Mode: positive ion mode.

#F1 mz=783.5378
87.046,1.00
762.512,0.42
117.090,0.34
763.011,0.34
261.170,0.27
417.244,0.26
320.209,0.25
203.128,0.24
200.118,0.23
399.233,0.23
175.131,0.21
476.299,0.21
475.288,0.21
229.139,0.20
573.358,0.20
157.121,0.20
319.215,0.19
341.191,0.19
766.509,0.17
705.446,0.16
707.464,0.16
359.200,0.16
Neutral losses: NH3 to 766.509. By mass alone: 87.046 C4H7O2+. It comes off at 9.4 min.

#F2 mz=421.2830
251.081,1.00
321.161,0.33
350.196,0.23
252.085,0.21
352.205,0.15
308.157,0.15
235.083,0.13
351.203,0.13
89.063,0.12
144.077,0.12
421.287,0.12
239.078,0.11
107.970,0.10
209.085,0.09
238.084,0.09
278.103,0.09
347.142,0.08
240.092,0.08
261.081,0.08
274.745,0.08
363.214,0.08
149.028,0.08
Best ion formula, uncertain: C27H37N2O2+. It comes off at 9.3 min.

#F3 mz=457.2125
211.109,1.00
194.082,0.68
457.211,0.39 precursor
262.067,0.33
170.075,0.30
440.186,0.29 C29H22N5+ (NH3 lost)
185.070,0.26
193.074,0.25
212.117,0.22 C13H14N3+
210.101,0.22
195.088,0.21
215.076,0.20
183.092,0.18 C12H11N2+
231.090,0.17 C16H11N2+
264.076,0.17
142.064,0.17 C10H8N+
247.109,0.17
196.092,0.16
367.135,0.15
77.040,0.14 C6H5+
111.048,0.13
198.109,0.12
[M+H]+ of C29H24N6; best candidate, uncertain: Sudan Black B, CC1(C)Nc2cccc3c(N=Nc4ccc(N=Nc5ccccc5)c5ccccc45)ccc(c23)N1. Estimated probability 0.58. It comes off at 8.5 min.
Chance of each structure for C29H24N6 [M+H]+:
  Sudan Black B, CC1(C)Nc2cccc3c(N=Nc4ccc(N=Nc5ccccc5)c5ccccc45)ccc(c23)N1, p=0.58
  CC1(C)Nc2cccc3ccc(N=Nc4ccc(N=Nc5ccccc5)c5ccccc45)c(c23)N1, p=0.19
  CC1(C)Nc2cccc3c(N=Nc4c(N=Nc5ccccc5)ccc5ccccc45)ccc(c23)N1, p=0.13
  other, p=0.10

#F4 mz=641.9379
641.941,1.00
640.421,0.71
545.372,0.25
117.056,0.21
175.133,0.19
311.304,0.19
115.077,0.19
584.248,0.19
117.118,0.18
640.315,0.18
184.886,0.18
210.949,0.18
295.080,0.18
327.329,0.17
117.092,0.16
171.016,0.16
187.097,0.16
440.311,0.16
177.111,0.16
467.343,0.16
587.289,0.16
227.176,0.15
By mass alone: 115.077 C6H11O2+. It comes off at 8.7 min.

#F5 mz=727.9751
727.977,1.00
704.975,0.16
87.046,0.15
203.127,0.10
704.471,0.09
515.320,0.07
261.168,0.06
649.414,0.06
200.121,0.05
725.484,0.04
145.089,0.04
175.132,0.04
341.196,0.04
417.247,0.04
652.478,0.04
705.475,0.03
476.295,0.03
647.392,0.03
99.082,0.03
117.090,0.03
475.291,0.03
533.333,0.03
By mass alone: 99.082 C6H11O+, 87.046 C4H7O2+. It comes off at 9.2 min.

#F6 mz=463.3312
251.082,1.00 C15H11N2O2+
350.199,0.32
351.206,0.30 C22H27N2O2+
363.201,0.22
463.327,0.16
90.980,0.15
158.966,0.12
226.949,0.11
239.078,0.11
170.042,0.10
240.086,0.09
252.087,0.09
352.210,0.08
167.087,0.08 C13H11+
118.943,0.08
334.177,0.08
306.157,0.07
177.065,0.07 C9H9N2O2+
140.040,0.06
223.063,0.06
211.160,0.06
119.086,0.06 C9H11+
Best ion formula, uncertain: C30H43N2O2+. Estimated probability 0.58. It comes off at 9.8 min.
Chance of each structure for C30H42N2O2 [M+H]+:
  1,4-bis(2-ethylhexylamino)anthracene-9,10-dione, CCCCC(CC)CNc1ccc(NCC(CC)CCCC)c2c1C(=O)c1ccccc1C2=O, p=0.30
  1,4-bis(octylamino)anthracene-9,10-dione, CCCCCCCCNc1ccc(NCCCCCCCC)c2c1C(=O)c1ccccc1C2=O, p=0.05
  other, p=0.65

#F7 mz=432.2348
119.085,1.00 C9H11+
135.082,0.63 C9H11O+
107.088,0.27
105.070,0.22 C8H9+
147.070,0.17
91.054,0.16 C7H7+
144.030,0.16 C5H6NO4+
167.038,0.15
175.045,0.15
119.110,0.15
351.097,0.15
391.203,0.14
140.996,0.14
170.000,0.14
186.092,0.14 C12H12NO+
166.039,0.14
113.047,0.14
95.053,0.13
97.115,0.13
295.164,0.13
379.330,0.13
108.092,0.13
Best ion formula, uncertain: C24H34NO6+. A better scan would help confirm this. Estimated probability 0.68. It comes off at 7.3 min.

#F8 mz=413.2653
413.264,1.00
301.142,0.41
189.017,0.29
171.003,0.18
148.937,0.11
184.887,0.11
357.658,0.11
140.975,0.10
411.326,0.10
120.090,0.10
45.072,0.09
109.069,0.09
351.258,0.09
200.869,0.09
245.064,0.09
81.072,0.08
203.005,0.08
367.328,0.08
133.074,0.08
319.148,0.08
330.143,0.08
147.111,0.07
Best ion formula, uncertain: C24H38NaO4+. It comes off at 9.0 min.

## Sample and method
Species: Staphylococcus aureus
Acquired on: maxis
Preparation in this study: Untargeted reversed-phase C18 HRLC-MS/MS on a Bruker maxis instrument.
Sample: medium: RPMI
Dataset: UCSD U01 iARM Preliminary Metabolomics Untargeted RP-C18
